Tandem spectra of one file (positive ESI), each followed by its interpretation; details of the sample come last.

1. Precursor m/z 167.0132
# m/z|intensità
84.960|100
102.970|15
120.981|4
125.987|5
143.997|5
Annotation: Reads as inorganic or metal-containing ion. Retention time: 0.1 min.

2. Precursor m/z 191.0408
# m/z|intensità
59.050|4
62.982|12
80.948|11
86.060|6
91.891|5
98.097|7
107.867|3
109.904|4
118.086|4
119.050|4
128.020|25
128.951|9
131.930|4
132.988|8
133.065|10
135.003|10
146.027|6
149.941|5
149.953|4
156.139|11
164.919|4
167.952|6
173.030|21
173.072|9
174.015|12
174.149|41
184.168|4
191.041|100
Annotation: Losses from the precursor: NH3 to 174.015, H2O to 173.030. No confident formula. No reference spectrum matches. Retention time: 0.5 min.

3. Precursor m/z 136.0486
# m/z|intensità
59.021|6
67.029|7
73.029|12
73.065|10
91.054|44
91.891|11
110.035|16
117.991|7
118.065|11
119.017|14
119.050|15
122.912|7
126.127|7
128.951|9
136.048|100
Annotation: Small ions: 73.065 C4H9O+, 73.029 C3H5O2+, 67.029 C3H3N2+. No confident formula. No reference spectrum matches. Retention time: 0.5 min.

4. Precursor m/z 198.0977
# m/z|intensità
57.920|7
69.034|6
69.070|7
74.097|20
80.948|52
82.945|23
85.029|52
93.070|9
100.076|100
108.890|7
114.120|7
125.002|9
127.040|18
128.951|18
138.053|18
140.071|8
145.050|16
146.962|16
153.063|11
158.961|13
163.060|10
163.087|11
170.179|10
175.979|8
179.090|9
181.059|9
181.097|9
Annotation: Losses from the precursor: H2O + NH3 to 163.060. Main product ions: 163.060 C6H11O5+, 145.050 C6H9O4+, 127.040 C6H7O3+, 85.029 C4H5O2+. Ion formula probably C6H16NO6+. Retention time: 0.5 min.

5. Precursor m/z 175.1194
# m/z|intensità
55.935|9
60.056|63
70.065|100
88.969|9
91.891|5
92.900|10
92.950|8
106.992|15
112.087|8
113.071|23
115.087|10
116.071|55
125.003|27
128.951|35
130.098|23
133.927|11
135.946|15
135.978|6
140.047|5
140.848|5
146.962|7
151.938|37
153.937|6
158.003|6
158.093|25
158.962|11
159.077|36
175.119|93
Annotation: Losses from the precursor: NH3 to 158.093, CH3NO to 130.098. Likely Arginine, NC(N)=NCCCC(N)C(=O)O (C6H14N4O2, [M+H]+). Class: Carboxylic acids and derivatives. Retention time: 0.6 min.
Chance of each structure for C6H14N4O2 [M+H]+: Arginine, NC(N)=NCCCC(N)C(=O)O 82% | something else 18%

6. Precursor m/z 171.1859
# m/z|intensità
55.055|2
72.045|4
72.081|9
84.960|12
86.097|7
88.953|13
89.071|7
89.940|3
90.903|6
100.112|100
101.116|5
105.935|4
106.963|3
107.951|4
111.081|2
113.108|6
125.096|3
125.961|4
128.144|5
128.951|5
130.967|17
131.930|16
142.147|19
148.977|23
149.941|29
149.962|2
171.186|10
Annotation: Likely formula C10H22N2 ([M+H]+, ion C10H23N2+). Retention time: 0.6 min.
Chance of each structure for C10H22N2 [M+H]+: N,N,N',N'-tetraethylethene-1,2-diamine, CCN(C=CN(CC)CC)CC 17% | something else 83%

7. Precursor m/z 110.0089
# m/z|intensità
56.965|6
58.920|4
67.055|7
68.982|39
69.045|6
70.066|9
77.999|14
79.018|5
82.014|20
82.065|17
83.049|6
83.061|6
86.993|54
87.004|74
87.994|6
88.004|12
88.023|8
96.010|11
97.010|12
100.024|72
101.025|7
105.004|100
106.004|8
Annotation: Likely magnesium adduct ion: MgC3H4NO2+. Retention time: 0.6 min.

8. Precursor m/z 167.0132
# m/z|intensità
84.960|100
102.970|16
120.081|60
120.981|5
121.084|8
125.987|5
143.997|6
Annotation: Likely calcium adduct ion: CaC5H7N2O2+. Retention time: 0.7 min.

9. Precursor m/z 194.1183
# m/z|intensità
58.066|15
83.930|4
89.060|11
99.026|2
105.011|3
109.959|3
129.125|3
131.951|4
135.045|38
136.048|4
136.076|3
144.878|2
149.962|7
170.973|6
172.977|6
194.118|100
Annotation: Losses from the precursor: C3H9N to 135.045. Peaks explained: 136.076 C8H10NO+, 135.045 C8H7O2+, 58.066 C3H8N+. Ion formula probably C11H16NO2+. Retention time: 0.7 min.
Chance of each structure for C11H16NO2 [M]+: (3-carboxyphenyl)methyl-trimethylazanium, C[N+](C)(C)Cc1cccc(C(=O)O)c1 40% | (4-carboxyphenyl)methyl-trimethylazanium, C[N+](C)(C)Cc1ccc(C(=O)O)cc1 5% | something else 55%

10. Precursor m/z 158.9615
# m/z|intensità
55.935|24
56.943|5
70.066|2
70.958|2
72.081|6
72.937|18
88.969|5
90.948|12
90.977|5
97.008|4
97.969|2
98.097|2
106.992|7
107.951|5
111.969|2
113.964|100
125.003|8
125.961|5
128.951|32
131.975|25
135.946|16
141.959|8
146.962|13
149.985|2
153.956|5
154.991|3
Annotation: Reads as inorganic or metal-containing ion. Retention time: 0.7 min.

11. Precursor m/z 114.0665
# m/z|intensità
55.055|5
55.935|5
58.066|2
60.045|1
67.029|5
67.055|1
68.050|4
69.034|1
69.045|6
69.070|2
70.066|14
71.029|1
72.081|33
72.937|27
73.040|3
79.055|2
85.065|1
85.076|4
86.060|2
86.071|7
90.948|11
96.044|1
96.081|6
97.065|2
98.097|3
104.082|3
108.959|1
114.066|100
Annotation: Losses from the precursor: CO to 86.071, CH3NO to 69.045. Fragments: 86.071 C3H8N3+, 69.045 C3H5N2+, 67.029 C3H3N2+. Ion formula probably C4H8N3O+. Retention time: 0.8 min.

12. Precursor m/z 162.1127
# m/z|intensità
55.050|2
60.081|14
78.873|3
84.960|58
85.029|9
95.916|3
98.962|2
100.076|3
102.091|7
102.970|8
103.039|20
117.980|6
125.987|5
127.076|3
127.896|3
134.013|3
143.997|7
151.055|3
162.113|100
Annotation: Losses from the precursor: C3H9N to 103.039, C2H4O2 to 102.091. Main product ions: 103.039 C4H7O3+, 85.029 C4H5O2+, 60.081 C3H10N+. Composition C7H16NO3+; not identified further. Retention time: 0.8 min.

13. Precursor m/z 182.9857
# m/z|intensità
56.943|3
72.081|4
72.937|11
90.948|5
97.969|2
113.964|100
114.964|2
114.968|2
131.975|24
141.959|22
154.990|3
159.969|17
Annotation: Reads as inorganic or metal-containing ion. Retention time: 0.8 min.

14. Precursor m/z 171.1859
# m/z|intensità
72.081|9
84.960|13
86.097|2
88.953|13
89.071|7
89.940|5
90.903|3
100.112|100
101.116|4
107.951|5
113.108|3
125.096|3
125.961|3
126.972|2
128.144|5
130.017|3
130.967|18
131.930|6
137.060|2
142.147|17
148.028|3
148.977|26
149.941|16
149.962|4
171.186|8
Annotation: Main product ions: 128.144 C8H18N+, 100.112 C6H14N+, 72.081 C4H10N+. Likely formula C10H22N2 ([M+H]+, ion C10H23N2+). Retention time: 0.8 min.
Chance of each structure for C10H22N2 [M+H]+: N,N,N',N'-tetraethylethene-1,2-diamine, CCN(C=CN(CC)CC)CC 17% | something else 83%

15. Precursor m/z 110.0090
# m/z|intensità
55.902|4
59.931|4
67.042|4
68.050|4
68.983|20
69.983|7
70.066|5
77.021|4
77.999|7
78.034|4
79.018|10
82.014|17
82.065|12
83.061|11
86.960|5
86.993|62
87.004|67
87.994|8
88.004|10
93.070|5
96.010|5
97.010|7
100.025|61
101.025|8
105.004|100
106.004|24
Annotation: Likely magnesium adduct ion: MgC3H4NO2+. Retention time: 0.8 min.

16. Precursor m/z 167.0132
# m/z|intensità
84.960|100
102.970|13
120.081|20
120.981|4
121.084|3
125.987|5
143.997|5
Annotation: Likely calcium adduct ion: CaC5H7N2O2+. Retention time: 0.9 min.

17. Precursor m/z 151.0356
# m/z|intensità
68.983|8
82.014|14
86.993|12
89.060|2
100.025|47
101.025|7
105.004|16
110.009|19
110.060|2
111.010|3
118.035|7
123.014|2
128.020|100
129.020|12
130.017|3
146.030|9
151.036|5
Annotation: Likely magnesium adduct ion: MgC5H7N2O2+. Retention time: 0.9 min.

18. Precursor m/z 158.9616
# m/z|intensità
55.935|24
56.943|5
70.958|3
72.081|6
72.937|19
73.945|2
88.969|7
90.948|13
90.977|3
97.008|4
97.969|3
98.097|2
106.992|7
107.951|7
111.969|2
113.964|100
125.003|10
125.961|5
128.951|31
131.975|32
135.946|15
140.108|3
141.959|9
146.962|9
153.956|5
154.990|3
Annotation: Reads as inorganic or metal-containing ion. Retention time: 0.9 min.

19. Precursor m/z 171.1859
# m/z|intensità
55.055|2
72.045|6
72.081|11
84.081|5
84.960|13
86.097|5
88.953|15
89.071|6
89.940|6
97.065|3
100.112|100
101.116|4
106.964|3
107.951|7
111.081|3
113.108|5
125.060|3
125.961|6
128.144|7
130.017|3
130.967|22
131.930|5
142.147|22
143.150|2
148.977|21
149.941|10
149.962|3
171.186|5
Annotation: Fragment formulas: 128.144 C8H18N+, 113.108 C6H13N2+, 100.112 C6H14N+, 72.081 C4H10N+. Likely formula C10H22N2 ([M+H]+, ion C10H23N2+). Retention time: 1.0 min.
Chance of each structure for C10H22N2 [M+H]+: N,N,N',N'-tetraethylethene-1,2-diamine, CCN(C=CN(CC)CC)CC 17% | something else 83%

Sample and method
Sample origin: Homo sapiens
Instrument: Q Exactive
Run details: material: serum
Data set: U19 T1000 Serum Untargeted Metabolomics
